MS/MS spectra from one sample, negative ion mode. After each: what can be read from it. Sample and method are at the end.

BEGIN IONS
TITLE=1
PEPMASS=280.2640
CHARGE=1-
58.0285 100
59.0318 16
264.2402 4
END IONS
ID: Tentative composition C18H34NO-. RT = 108 s Collision energy 35.

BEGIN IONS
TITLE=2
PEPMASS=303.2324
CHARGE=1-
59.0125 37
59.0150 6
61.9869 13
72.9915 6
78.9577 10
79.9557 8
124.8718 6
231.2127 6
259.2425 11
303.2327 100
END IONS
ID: The ion is C20H31O2-. RT = 111 s Collision energy 35.

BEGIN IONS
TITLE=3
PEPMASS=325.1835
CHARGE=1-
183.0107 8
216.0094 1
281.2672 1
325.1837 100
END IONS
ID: Tentative composition C18H29O3S-. RT = 111 s Collision energy 35.

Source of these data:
Organism: Mus musculus
MS platform: Thermo Q Exactive Orbitrap
Genotype: wild type dam
Health: normal pregnancy (euglycemic)
Time: embryonic day 18
Treatment: 13C-glucose infusion of dam for 3 hours
Material: fetal brain
Data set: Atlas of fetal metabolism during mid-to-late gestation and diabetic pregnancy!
